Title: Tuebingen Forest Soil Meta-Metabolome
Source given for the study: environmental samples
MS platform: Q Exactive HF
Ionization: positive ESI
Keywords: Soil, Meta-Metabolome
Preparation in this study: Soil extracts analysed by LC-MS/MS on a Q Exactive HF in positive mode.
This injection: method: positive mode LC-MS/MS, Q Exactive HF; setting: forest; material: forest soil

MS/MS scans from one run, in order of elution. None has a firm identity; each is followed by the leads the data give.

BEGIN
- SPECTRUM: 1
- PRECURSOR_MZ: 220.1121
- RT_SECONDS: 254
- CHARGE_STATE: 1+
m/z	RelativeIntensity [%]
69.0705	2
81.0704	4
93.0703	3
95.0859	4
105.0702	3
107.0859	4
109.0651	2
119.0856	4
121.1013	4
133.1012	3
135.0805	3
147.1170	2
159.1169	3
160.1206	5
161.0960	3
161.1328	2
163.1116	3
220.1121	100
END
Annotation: Best ion formula, uncertain: C16H14N+.

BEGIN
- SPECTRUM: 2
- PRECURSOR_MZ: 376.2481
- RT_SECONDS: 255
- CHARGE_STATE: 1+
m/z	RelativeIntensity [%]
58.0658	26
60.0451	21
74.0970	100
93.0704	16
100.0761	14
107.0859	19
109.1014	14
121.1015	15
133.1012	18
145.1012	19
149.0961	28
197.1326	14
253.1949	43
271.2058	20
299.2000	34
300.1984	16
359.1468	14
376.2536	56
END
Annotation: Fragments with one fitting formula: 149.0961 C10H13O+, 109.1014 C8H13+, 107.0859 C8H11+, 100.0761 C5H10NO+, 93.0704 C7H9+, 74.0970 C4H12N+.

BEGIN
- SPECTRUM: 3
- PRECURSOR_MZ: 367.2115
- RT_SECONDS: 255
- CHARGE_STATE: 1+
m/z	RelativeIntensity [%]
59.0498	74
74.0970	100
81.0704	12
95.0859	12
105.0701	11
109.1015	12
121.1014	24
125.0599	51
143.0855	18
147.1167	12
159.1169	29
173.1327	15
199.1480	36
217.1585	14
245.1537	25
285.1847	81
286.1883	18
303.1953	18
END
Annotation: Ion C20H31O6+, likely [M+H]+ of C20H30O6; structure open.
Peak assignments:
m/z 59.0498 C3H7O+
m/z 81.0704 C6H9+
m/z 95.0859 C7H11+
m/z 105.0701 C8H9+
m/z 109.1015 C8H13+
m/z 125.0599 C7H9O2+
m/z 143.0855 C11H11+
m/z 173.1327 C13H17+
m/z 199.1480 C15H19+
m/z 217.1585 C15H21O+
m/z 245.1537 C16H21O2+
m/z 285.1847 C19H25O2+ loss of CH6O4
m/z 303.1953 C19H27O3+ loss of CH2O2 + H2O

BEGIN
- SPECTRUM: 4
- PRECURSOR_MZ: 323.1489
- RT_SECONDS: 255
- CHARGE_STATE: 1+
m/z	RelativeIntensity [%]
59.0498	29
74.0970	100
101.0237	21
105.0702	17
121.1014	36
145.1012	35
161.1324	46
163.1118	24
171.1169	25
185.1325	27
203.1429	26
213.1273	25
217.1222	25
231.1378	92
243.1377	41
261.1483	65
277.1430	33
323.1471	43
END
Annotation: Ion C17H23O6+, likely [M+H]+ of C17H22O6; structure open.
Peak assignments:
m/z 59.0498 C3H7O+
m/z 101.0237 C4H5O3+
m/z 105.0702 C8H9+
m/z 161.1324 C12H17+
m/z 163.1118 C11H15O+
m/z 171.1169 C13H15+
m/z 185.1325 C14H17+
m/z 203.1429 C14H19O+
m/z 213.1273 C15H17O+
m/z 217.1222 C14H17O2+
m/z 231.1378 C15H19O2+ loss of C2H4O4
m/z 243.1377 C16H19O2+ loss of CH4O4
m/z 261.1483 C16H21O3+ loss of CH2O3
m/z 277.1430 C16H21O4+ loss of CH2O2
m/z 323.1471 C17H23O6+ precursor
Possible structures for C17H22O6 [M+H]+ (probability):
CC(C)(C)C12CC3OC(=O)C4(CCCC34C13COC(=O)C3O)O2, p=7%
CC1CCC23C4C(=O)OC2(OC2OC(=O)C4C2(C)C3(C)C)C1O, p=3%
not listed, p=90%

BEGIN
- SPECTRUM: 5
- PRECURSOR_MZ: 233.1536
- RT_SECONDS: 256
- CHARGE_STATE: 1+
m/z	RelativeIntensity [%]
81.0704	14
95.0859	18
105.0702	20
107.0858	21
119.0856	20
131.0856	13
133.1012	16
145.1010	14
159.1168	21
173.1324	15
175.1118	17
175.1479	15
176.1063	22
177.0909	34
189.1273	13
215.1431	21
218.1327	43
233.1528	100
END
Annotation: The ion is C15H21O2+.
Peak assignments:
m/z 81.0704 C6H9+
m/z 95.0859 C7H11+
m/z 105.0702 C8H9+
m/z 107.0858 C8H11+
m/z 119.0856 C9H11+
m/z 173.1324 C13H17+ loss of C2H4O2
m/z 175.1118 C12H15O+ loss of C3H6O
m/z 175.1479 C13H19+ loss of C2H2O2
m/z 177.0909 C11H13O2+ loss of C4H8
m/z 189.1273 C13H17O+ loss of C2H4O
m/z 215.1431 C15H19O+ loss of H2O
m/z 233.1528 C15H21O2+ precursor

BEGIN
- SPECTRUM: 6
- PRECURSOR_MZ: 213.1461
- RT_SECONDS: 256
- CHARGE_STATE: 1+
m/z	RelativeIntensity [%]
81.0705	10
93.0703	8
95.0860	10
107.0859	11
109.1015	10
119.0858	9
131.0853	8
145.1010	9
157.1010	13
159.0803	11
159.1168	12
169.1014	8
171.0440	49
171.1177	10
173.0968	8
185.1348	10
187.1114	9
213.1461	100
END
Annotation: Best ion formula, uncertain: C10H22NaO3+. This ion alone may not settle the call.

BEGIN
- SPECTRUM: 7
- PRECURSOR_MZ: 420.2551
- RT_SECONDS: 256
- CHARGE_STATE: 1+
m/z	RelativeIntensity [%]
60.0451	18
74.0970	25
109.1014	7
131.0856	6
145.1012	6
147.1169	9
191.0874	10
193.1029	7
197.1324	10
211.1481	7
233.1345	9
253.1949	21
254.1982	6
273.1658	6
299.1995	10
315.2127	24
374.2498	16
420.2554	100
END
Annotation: Mass differences fit CH2O2 to 374.2498. Fragments with one fitting formula: 109.1014 C8H13+, 74.0970 C4H12N+.

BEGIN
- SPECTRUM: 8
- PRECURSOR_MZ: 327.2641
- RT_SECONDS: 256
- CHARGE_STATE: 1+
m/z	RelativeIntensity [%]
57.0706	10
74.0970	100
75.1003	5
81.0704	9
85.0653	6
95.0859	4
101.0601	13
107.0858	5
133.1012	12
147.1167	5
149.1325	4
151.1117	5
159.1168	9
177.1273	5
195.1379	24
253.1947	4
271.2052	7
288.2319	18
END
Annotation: Best ion formula, uncertain: C18H35N2O3+. This ion alone may not settle the call.
Peak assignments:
m/z 57.0706 C4H9+
m/z 74.0970 C4H12N+
m/z 81.0704 C6H9+
m/z 85.0653 C5H9O+
m/z 95.0859 C7H11+
m/z 101.0601 C5H9O2+
m/z 107.0858 C8H11+
m/z 149.1325 C11H17+
m/z 151.1117 C10H15O+
m/z 177.1273 C12H17O+
m/z 195.1379 C12H19O2+

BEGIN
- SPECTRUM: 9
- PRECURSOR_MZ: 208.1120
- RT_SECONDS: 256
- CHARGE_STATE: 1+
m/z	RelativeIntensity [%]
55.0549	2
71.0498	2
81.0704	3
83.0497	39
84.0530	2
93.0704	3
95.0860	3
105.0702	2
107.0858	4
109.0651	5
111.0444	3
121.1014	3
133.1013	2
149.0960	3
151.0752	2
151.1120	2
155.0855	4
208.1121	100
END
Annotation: The ion is C15H14N+. This ion alone may not settle the call.

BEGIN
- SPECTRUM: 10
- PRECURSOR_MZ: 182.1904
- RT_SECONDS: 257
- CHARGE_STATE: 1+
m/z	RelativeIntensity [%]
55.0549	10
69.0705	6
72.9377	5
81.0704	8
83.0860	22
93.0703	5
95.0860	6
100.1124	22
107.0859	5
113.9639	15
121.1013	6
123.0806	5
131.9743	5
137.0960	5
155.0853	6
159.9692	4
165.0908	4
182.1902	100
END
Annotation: The ion is C12H24N+.

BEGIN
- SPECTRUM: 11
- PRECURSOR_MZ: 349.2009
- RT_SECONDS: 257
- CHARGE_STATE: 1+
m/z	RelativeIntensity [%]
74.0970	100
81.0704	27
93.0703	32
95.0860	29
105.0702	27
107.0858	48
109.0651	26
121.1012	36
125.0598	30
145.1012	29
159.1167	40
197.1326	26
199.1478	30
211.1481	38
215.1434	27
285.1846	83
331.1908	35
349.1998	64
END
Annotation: Ion C20H29O5+, likely [M+H]+ of C20H28O5; structure open.
Peak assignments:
m/z 81.0704 C6H9+
m/z 93.0703 C7H9+
m/z 95.0860 C7H11+
m/z 105.0702 C8H9+
m/z 107.0858 C8H11+
m/z 109.0651 C7H9O+
m/z 125.0598 C7H9O2+
m/z 197.1326 C15H17+
m/z 199.1478 C15H19+
m/z 211.1481 C16H19+
m/z 215.1434 C15H19O+
m/z 285.1846 C19H25O2+ loss of CH2O2 + H2O
m/z 331.1908 C20H27O4+ loss of H2O
m/z 349.1998 C20H29O5+ precursor

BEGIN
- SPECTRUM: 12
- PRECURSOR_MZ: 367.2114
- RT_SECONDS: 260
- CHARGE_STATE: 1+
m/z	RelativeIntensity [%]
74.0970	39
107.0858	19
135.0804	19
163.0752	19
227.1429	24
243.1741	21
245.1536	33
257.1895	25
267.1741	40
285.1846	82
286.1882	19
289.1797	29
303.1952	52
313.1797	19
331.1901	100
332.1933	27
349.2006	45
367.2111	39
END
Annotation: Ion C20H31O6+, likely [M+H]+ of C20H30O6; structure open.
Peak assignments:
m/z 107.0858 C8H11+
m/z 135.0804 C9H11O+
m/z 163.0752 C10H11O2+
m/z 243.1741 C17H23O+
m/z 245.1536 C16H21O2+
m/z 257.1895 C18H25O+
m/z 267.1741 C19H23O+
m/z 285.1846 C19H25O2+ loss of CH6O4
m/z 289.1797 C18H25O3+ loss of C2H6O3
m/z 303.1952 C19H27O3+ loss of CH2O2 + H2O
m/z 313.1797 C20H25O3+ loss of 3 H2O
m/z 331.1901 C20H27O4+ loss of 2 H2O
m/z 349.2006 C20H29O5+ loss of H2O
m/z 367.2111 C20H31O6+ precursor

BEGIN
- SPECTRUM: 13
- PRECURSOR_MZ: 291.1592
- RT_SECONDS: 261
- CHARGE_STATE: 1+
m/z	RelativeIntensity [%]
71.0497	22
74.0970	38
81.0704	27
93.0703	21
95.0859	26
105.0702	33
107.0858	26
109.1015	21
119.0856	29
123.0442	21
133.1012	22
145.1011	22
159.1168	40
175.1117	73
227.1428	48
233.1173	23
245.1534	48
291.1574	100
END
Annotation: Mass differences fit CH2O2 to 245.1534, CH2O2 + H2O to 227.1428. Fragments with one fitting formula: 123.0442 C7H7O2+, 119.0856 C9H11+, 109.1015 C8H13+, 107.0858 C8H11+, 105.0702 C8H9+, 95.0859 C7H11+, 93.0703 C7H9+, 81.0704 C6H9+, 74.0970 C4H12N+.

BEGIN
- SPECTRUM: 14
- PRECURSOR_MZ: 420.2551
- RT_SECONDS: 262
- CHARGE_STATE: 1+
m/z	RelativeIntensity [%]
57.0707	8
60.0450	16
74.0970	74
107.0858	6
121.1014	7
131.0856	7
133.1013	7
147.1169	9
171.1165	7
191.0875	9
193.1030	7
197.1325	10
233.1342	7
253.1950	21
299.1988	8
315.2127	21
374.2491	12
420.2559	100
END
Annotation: Mass differences fit CH2O2 to 374.2491. Fragments with one fitting formula: 107.0858 C8H11+, 74.0970 C4H12N+.

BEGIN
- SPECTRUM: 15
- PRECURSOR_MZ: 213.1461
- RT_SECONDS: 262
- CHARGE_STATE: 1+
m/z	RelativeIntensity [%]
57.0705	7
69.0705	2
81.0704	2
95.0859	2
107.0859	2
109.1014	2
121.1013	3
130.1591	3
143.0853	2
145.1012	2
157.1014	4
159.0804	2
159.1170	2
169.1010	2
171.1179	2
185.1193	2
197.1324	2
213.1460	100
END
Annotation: The ion is C10H22NaO3+. This ion alone may not settle the call.

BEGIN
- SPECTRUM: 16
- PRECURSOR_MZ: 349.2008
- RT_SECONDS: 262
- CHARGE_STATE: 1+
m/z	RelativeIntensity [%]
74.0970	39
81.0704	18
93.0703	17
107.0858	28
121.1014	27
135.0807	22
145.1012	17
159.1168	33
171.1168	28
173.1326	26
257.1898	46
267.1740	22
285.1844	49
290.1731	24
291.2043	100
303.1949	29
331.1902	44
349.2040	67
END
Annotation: Mass differences fit H2O to 331.1902, CH2O2 to 303.1949, CH2O2 + H2O to 285.1844. Fragments with one fitting formula: 173.1326 C13H17+, 171.1168 C13H15+, 135.0807 C9H11O+, 107.0858 C8H11+, 93.0703 C7H9+, 81.0704 C6H9+, 74.0970 C4H12N+.

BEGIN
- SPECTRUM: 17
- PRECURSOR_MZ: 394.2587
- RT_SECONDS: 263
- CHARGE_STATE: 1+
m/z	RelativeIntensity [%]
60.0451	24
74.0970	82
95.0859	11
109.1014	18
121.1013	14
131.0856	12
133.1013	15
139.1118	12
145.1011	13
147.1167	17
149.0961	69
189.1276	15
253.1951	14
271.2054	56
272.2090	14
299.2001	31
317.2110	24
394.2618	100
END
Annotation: Candidate ion formulas, none certain: C22H36NO5+ 0.84. Assuming C22H36NO5+: fragments: 317.2110 C20H29O3+, 299.2001 C20H27O2+, 271.2054 C19H27O+, 253.1951 C19H25+, 189.1276 C13H17O+, 149.0961 C10H13O+, 139.1118 C9H15O+, 109.1014 C8H13+, 95.0859 C7H11+, 74.0970 C4H12N+, 60.0451 C2H6NO+.

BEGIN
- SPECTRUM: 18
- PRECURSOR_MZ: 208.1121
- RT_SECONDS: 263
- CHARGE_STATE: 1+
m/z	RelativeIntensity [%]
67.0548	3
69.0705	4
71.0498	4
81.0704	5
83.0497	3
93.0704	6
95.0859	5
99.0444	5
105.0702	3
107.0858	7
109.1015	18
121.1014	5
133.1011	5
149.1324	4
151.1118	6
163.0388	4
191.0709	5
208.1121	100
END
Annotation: Best ion formula, uncertain: C15H14N+.

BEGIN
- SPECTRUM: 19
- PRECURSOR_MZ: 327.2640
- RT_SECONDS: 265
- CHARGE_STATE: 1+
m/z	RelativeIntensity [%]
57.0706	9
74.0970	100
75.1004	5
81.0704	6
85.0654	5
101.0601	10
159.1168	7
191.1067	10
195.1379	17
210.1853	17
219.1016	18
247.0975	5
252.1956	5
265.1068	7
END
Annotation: Best ion formula, uncertain: C18H35N2O3+. This ion alone may not settle the call.
Peak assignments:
m/z 57.0706 C4H9+
m/z 74.0970 C4H12N+
m/z 81.0704 C6H9+
m/z 85.0654 C5H9O+
m/z 101.0601 C5H9O2+
m/z 195.1379 C12H19O2+
m/z 210.1853 C13H24NO+
m/z 252.1956 C15H26NO2+ loss of C3H9NO

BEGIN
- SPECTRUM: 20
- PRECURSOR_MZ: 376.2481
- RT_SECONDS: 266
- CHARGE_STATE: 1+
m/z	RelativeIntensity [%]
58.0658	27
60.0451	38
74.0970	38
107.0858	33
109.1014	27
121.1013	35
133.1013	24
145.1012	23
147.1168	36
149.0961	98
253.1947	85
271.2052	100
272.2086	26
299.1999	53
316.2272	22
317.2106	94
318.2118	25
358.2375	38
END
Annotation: Mass differences fit H2O to 358.2375, C2H4O2 to 316.2272. Fragments with one fitting formula: 149.0961 C10H13O+, 109.1014 C8H13+, 107.0858 C8H11+, 74.0970 C4H12N+.

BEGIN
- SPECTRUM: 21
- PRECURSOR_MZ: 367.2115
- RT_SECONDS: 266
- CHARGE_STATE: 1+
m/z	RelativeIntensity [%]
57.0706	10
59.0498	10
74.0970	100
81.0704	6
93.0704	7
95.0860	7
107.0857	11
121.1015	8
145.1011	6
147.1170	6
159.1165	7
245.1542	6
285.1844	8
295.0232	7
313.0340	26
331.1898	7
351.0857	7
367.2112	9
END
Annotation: Ion C20H31O6+, likely [M+H]+ of C20H30O6; structure open. Much of the strong signal is not assigned to this ion.

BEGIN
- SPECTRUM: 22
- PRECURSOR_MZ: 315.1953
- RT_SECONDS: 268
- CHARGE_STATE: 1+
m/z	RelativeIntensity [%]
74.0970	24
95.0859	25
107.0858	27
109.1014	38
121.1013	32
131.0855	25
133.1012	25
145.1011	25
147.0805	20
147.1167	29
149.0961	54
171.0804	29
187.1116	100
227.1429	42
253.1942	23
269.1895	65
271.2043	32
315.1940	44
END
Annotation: [M+H]+ of C20H26O3; a weak lead is CC(C)c1ccc2c(c1)C(=O)CC1C(C)(C(=O)O)CCCC21C or something close to it.
Peak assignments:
m/z 95.0859 C7H11+
m/z 107.0858 C8H11+
m/z 109.1014 C8H13+
m/z 147.0805 C10H11O+
m/z 149.0961 C10H13O+
m/z 171.0804 C12H11O+
m/z 187.1116 C13H15O+
m/z 227.1429 C16H19O+ loss of C4H8O2
m/z 269.1895 C19H25O+ loss of CH2O2
m/z 315.1940 C20H27O3+ precursor
Possible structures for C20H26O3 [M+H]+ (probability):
CC(C)c1ccc2c(c1)C(=O)CC1C(C)(C(=O)O)CCCC21C, p=13%
12-Oxograndiflorenic acid, C=C1CC23CCC4C(C)(C(=O)O)CCCC4(C)C2=CC(=O)C1C3, p=10%
CC(C)c1ccc2c(c1)C(=O)CC1C(C)(OC=O)CCCC21C, p=8%
not listed, p=69%

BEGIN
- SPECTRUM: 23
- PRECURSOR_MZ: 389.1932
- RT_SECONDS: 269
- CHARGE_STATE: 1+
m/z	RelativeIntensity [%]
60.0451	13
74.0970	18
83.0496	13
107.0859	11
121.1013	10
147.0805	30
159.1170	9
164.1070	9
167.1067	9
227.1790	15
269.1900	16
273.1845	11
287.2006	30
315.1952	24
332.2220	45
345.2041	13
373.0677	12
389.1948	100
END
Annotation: Mass differences fit CO2 to 345.2041. Fragments with one fitting formula: 164.1070 C10H14NO+, 107.0859 C8H11+, 83.0496 C5H7O+, 74.0970 C4H12N+.

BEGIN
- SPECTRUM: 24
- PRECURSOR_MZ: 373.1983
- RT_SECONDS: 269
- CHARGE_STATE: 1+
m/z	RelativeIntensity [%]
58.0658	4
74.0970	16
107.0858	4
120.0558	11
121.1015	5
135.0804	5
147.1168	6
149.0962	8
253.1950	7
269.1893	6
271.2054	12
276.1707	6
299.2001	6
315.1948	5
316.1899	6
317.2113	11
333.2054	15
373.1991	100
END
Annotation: Ion C20H30NaO5+, likely [M+Na]+ of C20H30O5; structure open.
Peak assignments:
m/z 107.0858 C8H11+
m/z 135.0804 C9H11O+
m/z 149.0962 C10H13O+
m/z 253.1950 C19H25+
m/z 271.2054 C19H27O+
m/z 299.2001 C20H27O2+ loss of H3NaO3
m/z 373.1991 C20H30NaO5+ precursor

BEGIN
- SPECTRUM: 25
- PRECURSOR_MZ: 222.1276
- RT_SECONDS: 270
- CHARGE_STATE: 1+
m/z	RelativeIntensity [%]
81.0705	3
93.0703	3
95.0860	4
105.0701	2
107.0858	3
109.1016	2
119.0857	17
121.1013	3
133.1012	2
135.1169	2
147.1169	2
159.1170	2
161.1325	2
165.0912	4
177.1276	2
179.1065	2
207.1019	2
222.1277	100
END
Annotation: Best ion formula, uncertain: C16H16N+.
Peak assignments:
m/z 81.0705 C6H9+
m/z 93.0703 C7H9+
m/z 95.0860 C7H11+
m/z 105.0701 C8H9+
m/z 107.0858 C8H11+
m/z 119.0857 C9H11+
m/z 222.1277 C16H16N+ precursor
